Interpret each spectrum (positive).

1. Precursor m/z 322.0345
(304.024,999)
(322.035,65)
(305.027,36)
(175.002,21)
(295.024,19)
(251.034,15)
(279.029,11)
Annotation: Ranked ion formulas (unconfirmed): C9H12N3O8S+ (score 0.25, explains 89%). Neutral losses: H2O to 304.024. Retention time: 2141 s.

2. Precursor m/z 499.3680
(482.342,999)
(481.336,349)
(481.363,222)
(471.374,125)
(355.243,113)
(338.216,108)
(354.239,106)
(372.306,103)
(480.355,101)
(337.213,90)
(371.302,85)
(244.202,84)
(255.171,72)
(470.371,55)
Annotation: Ranked ion formulas (unconfirmed): C26H51N4O3S+ (score 0.19, explains 80%). Neutral losses: NH3 to 482.342, CO to 471.374. Retention time: 2147 s.

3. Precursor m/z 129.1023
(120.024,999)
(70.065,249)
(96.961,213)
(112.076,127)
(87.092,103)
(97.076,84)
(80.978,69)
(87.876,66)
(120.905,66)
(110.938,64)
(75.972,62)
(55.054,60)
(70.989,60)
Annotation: Ion C6H13N2O+, likely [M+H]+ of C6H12N2O; structure open. Some main peaks are unassigned, so the spectrum may be mixed. Retention time: 2150 s.

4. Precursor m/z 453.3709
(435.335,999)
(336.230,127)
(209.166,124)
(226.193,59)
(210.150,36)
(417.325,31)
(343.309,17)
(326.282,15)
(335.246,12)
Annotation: Ranked ion formulas (unconfirmed): C26H49N2O4+ (score 0.10, explains 100%). Retention time: 2179 s.

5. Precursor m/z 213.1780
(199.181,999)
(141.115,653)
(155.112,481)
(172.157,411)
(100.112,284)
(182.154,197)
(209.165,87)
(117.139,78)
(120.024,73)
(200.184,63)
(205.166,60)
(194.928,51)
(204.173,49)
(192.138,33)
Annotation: Unassigned. Retention time: 2223 s.

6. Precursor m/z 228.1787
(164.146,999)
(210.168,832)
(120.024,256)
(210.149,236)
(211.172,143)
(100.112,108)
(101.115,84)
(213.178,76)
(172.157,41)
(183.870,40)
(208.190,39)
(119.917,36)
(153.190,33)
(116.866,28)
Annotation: Neutral losses: H2O to 210.168. Small ions: 100.112 C6H14N+. Retention time: 2252 s.

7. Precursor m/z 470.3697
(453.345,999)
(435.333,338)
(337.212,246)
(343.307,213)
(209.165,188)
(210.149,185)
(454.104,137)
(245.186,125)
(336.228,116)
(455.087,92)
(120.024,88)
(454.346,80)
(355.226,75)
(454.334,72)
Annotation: Best ion formula, uncertain: C24H48N5O4+. Another ion of the same compound would help confirm this. Confidence 0.86. Retention time: 2263 s.
Annotated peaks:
453.345 C24H45N4O4+
435.333 C24H43N4O3+
343.307 C18H39N4O2+
336.228 C20H32O4+•
245.186 C12H25N2O3+
210.149 C12H20NO2+
209.165 C12H21N2O+

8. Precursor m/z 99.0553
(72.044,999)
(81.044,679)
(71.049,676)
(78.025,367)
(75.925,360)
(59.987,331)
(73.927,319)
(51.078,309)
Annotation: Ion C4H7N2O+, likely [M+H]+ of C4H6N2O; structure open. Retention time: 2298 s.

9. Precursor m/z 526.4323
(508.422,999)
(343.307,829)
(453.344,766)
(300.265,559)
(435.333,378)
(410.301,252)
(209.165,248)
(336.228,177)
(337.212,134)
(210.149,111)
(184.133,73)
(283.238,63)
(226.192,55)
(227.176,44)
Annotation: Neutral losses: H2O to 508.422. Retention time: 2324 s.

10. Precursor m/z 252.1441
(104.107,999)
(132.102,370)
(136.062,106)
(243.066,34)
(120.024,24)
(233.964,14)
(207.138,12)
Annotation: Ion C10H22NO6+, likely [M]+ of C10H22NO6; structure open. Confidence 0.79. Retention time: 2337 s.
Structure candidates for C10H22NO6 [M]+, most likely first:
20% C[N+](C)(C)CCOC(=O)C(O)C(O)C(O)CO (in silico)
80% none of these
Annotated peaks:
132.102 C6H14NO2+
104.107 C5H14NO+

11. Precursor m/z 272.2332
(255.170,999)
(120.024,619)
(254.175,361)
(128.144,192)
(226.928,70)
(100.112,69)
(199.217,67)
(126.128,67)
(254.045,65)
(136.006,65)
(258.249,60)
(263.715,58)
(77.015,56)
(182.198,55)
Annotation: Small ions: 128.144 C8H18N+, 126.128 C8H16N+, 100.112 C6H14N+. Retention time: 2375 s.

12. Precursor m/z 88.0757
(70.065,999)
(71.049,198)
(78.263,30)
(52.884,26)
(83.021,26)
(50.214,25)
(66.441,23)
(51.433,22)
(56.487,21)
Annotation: Ion C4H10NO+, likely [M+H]+ of C4H9NO; structure open. Confidence 0.94. Retention time: 2383 s.
Structure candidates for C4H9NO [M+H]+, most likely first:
18% 3-aminobut-3-en-2-ol, C=C(N)C(C)O
12% 2-methylazetidin-2-ol, CC1(O)CCN1
10% 3-methylazetidin-2-ol, CC1CNC1O
5% 2-(1-Aziridinyl)ethanol, OCCN1CC1
55% none of these
Annotated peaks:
71.049 C4H7O+
70.065 C4H8N+

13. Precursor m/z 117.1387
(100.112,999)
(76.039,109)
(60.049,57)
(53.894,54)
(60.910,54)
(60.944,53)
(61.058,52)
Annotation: Tentatively 1,6-Hexanediamine, NCCCCCCN (C6H16N2, [M+H]+). Class: Organonitrogen compounds. Confidence 0.51. Retention time: 2425 s.
Structure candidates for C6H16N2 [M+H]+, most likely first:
51% 1,6-Hexanediamine, NCCCCCCN
5% N',N'-diethylethane-1,2-diamine, CCN(CC)CCN
5% 2-ethylbutane-1,3-diamine, CCC(CN)C(C)N
39% none of these
Annotated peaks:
100.112 C6H14N+

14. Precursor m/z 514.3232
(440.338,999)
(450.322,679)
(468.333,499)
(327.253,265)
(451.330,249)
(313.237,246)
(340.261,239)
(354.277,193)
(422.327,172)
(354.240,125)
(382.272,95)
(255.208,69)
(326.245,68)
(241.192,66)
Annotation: Unknown. Retention time: 2464 s.

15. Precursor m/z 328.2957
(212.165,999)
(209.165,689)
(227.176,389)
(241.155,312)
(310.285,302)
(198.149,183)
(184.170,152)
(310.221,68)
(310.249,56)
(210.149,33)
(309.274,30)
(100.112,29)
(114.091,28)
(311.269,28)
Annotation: Best ion formula, uncertain: C18H38N3O2+. Confidence 0.68. Retention time: 2496 s.
Annotated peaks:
310.285 C18H36N3O+
227.176 C12H23N2O2+
212.165 C12H22NO2+
198.149 C11H20NO2+
184.170 C11H22NO+

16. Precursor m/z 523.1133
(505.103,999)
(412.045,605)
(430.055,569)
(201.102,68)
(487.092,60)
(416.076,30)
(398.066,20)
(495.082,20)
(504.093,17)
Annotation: Ranked ion formulas (unconfirmed): C29H19N2O8+ (score 0.38, explains 100%). Neutral losses: H2O to 505.103. Retention time: 2546 s.

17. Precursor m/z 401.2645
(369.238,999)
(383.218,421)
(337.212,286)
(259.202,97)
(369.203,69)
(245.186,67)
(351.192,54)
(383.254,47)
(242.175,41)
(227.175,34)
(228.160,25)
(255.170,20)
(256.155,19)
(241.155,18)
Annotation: [M+H]+ of C20H36N2O6; a weak lead is COC(=O)CCCCC(=O)NCCCCCCNC(=O)CCCCC(=O)OC or something close to it. Confidence 0.52. Retention time: 2556 s.
Structure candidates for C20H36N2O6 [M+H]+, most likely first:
25% COC(=O)CCCCC(=O)NCCCCCCNC(=O)CCCCC(=O)OC
75% none of these
Annotated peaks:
383.254 C20H35N2O5+
369.238 C19H33N2O5+
337.212 C18H29N2O4+
259.202 C13H27N2O3+
245.186 C12H25N2O3+
242.175 C13H24NO3+

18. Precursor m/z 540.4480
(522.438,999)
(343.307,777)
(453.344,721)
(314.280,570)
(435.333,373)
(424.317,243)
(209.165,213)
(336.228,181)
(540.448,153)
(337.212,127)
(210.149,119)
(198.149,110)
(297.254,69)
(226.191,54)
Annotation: Neutral losses: H2O to 522.438. Retention time: 2580 s.

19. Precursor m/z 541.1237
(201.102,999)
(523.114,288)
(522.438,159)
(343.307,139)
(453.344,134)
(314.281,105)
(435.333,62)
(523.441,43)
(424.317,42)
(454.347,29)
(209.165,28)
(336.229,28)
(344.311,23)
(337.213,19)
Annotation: Ranked ion formulas (unconfirmed): C29H21N2O9+ (score 0.37, explains 40%). Neutral losses: H2O to 523.114. Retention time: 2603 s.

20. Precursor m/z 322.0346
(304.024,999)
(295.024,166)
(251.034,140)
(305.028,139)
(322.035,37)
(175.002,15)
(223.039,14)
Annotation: Ranked ion formulas (unconfirmed): C9H12N3O8S+ (score 0.24, explains 84%); C12H13NNaO6S+ (score 0.08, explains 84%). Neutral losses: H2O to 304.024, HCN to 295.024. Retention time: 2605 s.

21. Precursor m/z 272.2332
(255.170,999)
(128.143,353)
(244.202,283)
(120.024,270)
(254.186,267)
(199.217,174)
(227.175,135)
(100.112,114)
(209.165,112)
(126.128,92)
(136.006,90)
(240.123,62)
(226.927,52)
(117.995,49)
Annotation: Neutral losses: C2H4 to 244.202, C2H7N to 227.175. Small ions: 128.143 C8H18N+, 126.128 C8H16N+, 100.112 C6H14N+. Retention time: 2640 s.

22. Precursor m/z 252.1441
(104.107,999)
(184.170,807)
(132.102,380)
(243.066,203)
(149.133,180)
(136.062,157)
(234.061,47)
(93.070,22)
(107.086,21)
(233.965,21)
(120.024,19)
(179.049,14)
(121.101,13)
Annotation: Small ions: 104.107 C5H14NO+. Possible markers: 104.107 (choline). Retention time: 2644 s.

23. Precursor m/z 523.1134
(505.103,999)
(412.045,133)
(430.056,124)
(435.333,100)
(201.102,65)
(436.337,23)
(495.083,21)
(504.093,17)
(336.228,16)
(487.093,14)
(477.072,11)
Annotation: Ranked ion formulas (unconfirmed): C29H19N2O8+ (score 0.37, explains 81%). Neutral losses: H2O to 505.103. Retention time: 2649 s.

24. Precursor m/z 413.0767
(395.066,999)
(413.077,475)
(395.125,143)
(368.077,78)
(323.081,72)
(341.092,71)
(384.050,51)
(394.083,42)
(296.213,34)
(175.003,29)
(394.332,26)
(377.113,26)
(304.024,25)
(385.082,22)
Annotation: Ion C23H13N2O6+, likely [M+H]+ of C23H12N2O6; structure open. Class: Isoindoles and derivatives. Confidence 0.74. Retention time: 2653 s.
Annotated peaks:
413.077 C23H13N2O6+ precursor
341.092 C21H13N2O3+
323.081 C21H11N2O2+

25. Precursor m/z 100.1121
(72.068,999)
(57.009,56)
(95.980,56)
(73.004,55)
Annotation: The ion is C6H14N+. Some main peaks are unassigned, so the spectrum may be mixed. Retention time: 2661 s.

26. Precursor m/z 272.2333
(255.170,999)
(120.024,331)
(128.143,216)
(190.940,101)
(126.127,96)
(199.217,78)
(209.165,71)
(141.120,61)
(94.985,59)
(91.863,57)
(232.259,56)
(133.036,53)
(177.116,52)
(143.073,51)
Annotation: Small ions: 128.143 C8H18N+, 126.127 C8H16N+. Retention time: 2702 s.

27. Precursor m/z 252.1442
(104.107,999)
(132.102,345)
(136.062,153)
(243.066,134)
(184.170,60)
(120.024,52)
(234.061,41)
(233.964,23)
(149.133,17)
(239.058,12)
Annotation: Ranked ion formulas (unconfirmed): C10H22NO6+ (score 0.18, explains 47%). Small ions: 104.107 C5H14NO+. Possible markers: 104.107 (choline). Retention time: 2706 s.

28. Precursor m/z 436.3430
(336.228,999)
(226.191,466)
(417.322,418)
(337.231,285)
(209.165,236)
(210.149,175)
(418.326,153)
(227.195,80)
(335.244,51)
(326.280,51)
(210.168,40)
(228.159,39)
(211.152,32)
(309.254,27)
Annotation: Ranked ion formulas (unconfirmed): C26H46NO4+ (score 0.49, explains 63%). Retention time: 2722 s.

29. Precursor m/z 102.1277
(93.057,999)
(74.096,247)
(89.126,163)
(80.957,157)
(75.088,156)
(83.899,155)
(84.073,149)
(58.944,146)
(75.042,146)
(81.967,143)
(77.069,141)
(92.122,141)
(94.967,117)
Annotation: Ion C6H16N+, likely [M+H]+ of C6H15N; structure open. Some main peaks are unassigned, so the spectrum may be mixed. Retention time: 2726 s.

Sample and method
Source given for the study: environmental samples
Instrument: LTQ Orbitrap Velos Pro
Health: hydraulic fracturing unimpacted
Treatment: DBNPA biocide
Setting: East Elk stream
Time: day 7
Microcosm type: biotic
Material: stream water
Study: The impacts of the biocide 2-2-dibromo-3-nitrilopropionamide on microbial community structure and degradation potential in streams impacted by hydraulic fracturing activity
